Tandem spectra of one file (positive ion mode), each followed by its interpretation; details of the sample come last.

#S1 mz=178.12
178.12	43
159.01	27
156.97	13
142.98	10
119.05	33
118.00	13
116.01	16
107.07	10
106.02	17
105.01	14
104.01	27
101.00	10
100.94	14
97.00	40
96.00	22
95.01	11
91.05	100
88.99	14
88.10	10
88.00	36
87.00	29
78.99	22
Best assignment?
Tentative composition C11H16NO+. Retention time: 202 s.

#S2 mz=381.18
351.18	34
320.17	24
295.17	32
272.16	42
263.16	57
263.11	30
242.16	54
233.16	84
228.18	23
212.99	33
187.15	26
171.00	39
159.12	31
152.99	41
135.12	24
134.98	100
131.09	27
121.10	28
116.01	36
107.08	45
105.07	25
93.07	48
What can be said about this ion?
Tentative composition C19H31ClNaO4+. This spectrum alone may not be enough to confirm it. Retention time: 212 s.

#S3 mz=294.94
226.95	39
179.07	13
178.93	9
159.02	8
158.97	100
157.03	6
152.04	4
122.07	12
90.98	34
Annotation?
Likely salt cluster ion: C4O4F6Na3+. Retention time: 448 s.

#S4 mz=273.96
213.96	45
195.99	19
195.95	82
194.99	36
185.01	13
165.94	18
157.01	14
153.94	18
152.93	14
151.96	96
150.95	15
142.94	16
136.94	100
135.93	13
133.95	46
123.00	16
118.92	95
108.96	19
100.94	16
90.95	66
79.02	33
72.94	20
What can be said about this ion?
Likely inorganic or metal-containing ion. Retention time: 489 s.

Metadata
Mass spectrometer: Maxis II HD Bruker q-TOF
Sample: run type: standard
Data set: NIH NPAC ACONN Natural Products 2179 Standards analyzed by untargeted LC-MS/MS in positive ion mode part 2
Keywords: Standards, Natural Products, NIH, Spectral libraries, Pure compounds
